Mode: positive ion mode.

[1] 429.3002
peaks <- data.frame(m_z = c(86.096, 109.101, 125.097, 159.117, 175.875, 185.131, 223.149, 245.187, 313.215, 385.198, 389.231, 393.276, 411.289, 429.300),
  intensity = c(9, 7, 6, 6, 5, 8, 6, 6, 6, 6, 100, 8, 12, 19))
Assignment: Mass differences fit H2O to 411.289. Fragments with one fitting formula: 159.117 C12H15+, 109.101 C8H13+, 86.096 C5H12N+. Elutes at 201 s.

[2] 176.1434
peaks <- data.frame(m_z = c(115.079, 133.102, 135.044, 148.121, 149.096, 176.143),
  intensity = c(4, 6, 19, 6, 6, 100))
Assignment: Composition C12H18N+; not identified further. This scan alone may not settle the call. Elutes at 498 s.

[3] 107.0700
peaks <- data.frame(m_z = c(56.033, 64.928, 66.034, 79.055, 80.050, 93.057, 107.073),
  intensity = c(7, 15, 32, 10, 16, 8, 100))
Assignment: Unassigned. Elutes at 704 s.

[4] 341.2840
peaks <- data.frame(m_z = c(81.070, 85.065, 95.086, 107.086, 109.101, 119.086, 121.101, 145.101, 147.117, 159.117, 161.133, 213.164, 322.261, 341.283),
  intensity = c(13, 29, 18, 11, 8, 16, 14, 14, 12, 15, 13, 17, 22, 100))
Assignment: Ion C24H37O+, likely [M+H-2H2O]+ of C24H40O3; structure open. Likely class: Steroids and steroid derivatives. (p = 0.81). Elutes at 305 s.
Possible structures for C24H40O3 [M+H-2H2O]+ (probability): CC(CCCO)C1CCC2=C3CCC4CC(O)CCC4(C)C3CC(O)C21C (0.10) | CC(CCCO)C1C=CC2C3C(O)CC4CC(O)CCC4(C)C3CCC12C (in silico) (0.03) | something else (0.87)
Assigned peaks: 81.070: C6H9+ | 85.065: C5H9O+ | 95.086: C7H11+ | 107.086: C8H11+ | 109.101: C8H13+ | 119.086: C9H11+ | 121.101: C9H13+ | 145.101: C11H13+ | 147.117: C11H15+ | 159.117: C12H15+ | 161.133: C12H17+ | 213.164: C16H21+ | 341.283: C24H37O+ (precursor)

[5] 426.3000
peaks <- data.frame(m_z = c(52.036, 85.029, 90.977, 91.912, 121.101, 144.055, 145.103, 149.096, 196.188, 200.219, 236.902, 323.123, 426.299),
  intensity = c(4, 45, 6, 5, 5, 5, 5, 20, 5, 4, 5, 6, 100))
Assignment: Best ion formula, uncertain: C27H40NO3+. (p = 0.80). Elutes at 410 s.
Assigned peaks: 85.029: C4H5O2+ | 121.101: C9H13+ | 149.096: C10H13O+ | 426.299: C27H40NO3+ (precursor)

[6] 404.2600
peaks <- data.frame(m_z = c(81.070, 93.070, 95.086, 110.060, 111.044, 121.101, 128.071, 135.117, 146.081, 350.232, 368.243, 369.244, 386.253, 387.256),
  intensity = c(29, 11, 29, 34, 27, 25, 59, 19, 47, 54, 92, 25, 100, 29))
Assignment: Fragments with one fitting formula: 146.081 C6H12NO3+, 135.117 C10H15+, 128.071 C6H10NO2+, 121.101 C9H13+, 111.044 C6H7O2+, 110.060 C6H8NO+, 95.086 C7H11+, 93.070 C7H9+, 81.070 C6H9+. Elutes at 256 s.

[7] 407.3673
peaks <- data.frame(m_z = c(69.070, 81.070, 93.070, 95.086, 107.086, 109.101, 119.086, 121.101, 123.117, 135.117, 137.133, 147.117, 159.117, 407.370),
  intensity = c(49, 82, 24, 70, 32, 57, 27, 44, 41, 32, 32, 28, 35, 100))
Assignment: Ranked ion formulas (unconfirmed): C30H47+ 0.90. If C30H47+: fragment formulas: 159.117 C12H15+, 147.117 C11H15+, 137.133 C10H17+, 135.117 C10H15+, 123.117 C9H15+, 121.101 C9H13+, 119.086 C9H11+, 109.101 C8H13+, 107.086 C8H11+, 95.086 C7H11+, 93.070 C7H9+, 81.070 C6H9+, 69.070 C5H9+. Elutes at 515 s.

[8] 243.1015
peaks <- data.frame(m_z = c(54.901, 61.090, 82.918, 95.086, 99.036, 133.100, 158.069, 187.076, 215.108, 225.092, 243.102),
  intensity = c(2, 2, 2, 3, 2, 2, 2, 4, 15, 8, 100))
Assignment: Composition C15H15O3+; not identified further. Elutes at 291 s.

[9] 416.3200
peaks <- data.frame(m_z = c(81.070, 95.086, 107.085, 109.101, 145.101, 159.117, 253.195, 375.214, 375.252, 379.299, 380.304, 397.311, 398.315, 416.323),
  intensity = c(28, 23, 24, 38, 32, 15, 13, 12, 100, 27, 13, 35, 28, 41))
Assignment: Fragments with one fitting formula: 159.117 C12H15+, 145.101 C11H13+, 109.101 C8H13+, 107.085 C8H11+, 95.086 C7H11+, 81.070 C6H9+. Elutes at 248 s.

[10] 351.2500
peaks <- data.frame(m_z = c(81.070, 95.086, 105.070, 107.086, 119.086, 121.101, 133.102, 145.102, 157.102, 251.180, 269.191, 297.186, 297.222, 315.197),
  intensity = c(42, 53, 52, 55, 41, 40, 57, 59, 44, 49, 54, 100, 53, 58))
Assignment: Fragments with one fitting formula: 145.102 C11H13+, 133.102 C10H13+, 121.101 C9H13+, 119.086 C9H11+, 107.086 C8H11+, 105.070 C8H9+, 95.086 C7H11+, 81.070 C6H9+. Elutes at 220 s.

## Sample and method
Source: Rattus norvegicus
Acquired on: Q Exactive
Preparation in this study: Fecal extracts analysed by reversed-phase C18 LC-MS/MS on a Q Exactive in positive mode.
This injection: treatment: prebiotic diet; setting: normal light-dark cycle; material: feces
Study: ONR Primary - Rat - fecal
